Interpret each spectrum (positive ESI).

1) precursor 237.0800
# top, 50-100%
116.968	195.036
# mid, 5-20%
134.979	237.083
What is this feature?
Probably not a sample metabolite as such: calcium adduct ion, CaC8H21O3S+. Estimated probability 0.93. RT = 48.0 min

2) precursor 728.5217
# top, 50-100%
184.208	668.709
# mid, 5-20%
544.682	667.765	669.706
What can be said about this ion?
Ion formula probably C40H75NO8P+. This scan alone may not settle the call. Some main peaks are unassigned, so the spectrum may be mixed. RT = 48.1 min

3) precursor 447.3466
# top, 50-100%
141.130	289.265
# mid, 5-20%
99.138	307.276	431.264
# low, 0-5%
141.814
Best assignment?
Ion formula probably C28H47O4+. This scan alone may not settle the call. Some main peaks are unassigned, so the spectrum may be mixed. RT = 48.3 min

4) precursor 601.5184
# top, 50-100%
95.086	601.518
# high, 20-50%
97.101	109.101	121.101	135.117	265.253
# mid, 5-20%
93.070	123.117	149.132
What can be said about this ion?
C39H69O4+; most likely C39H70O5 as [M+H-H2O]+. No structure assigned. Estimated probability 0.83. RT = 48.3 min.
Peak assignments: 93.070 C7H9+; 95.086 C7H11+; 97.101 C7H13+; 109.101 C8H13+; 121.101 C9H13+; 123.117 C9H15+; 135.117 C10H15+; 149.132 C11H17+; 265.253 C18H33O+; 601.518 C39H69O4+ precursor

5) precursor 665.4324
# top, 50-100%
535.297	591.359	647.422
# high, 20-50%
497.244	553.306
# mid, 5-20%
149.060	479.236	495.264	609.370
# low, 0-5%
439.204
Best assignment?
Ranked ion formulas (unconfirmed): C43H57N2O4+ 0.13. Neutral losses: H2O to 647.422. RT = 48.3 min

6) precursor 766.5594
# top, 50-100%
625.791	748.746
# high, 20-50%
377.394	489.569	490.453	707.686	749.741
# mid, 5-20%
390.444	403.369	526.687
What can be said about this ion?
Ion formula probably C40H81NO10P+. This scan alone may not settle the call. Some main peaks are unassigned, so the spectrum may be mixed. RT = 48.4 min

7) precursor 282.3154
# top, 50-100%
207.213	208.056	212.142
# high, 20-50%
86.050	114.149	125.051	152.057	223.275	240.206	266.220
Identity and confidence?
Ion formula probably C19H40N+. This scan alone may not settle the call. Some main peaks are unassigned, so the spectrum may be mixed. RT = 48.4 min

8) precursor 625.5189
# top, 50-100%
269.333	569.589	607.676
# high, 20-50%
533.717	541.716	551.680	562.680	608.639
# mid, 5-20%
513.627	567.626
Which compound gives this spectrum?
The ion is C41H69O4+. This scan alone may not settle the call. Some main peaks are unassigned, so the spectrum may be mixed. RT = 48.4 min

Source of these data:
Sample origin: Homo sapiens
Instrument: LTQ Orbitrap Velos
Run details: method: lipidomics LC-MS/MS positive mode, HSS T3 column, LTQ Orbitrap Velos; time: 12 h; treatment: mock infection; material: primary human airway epithelial cells
Project: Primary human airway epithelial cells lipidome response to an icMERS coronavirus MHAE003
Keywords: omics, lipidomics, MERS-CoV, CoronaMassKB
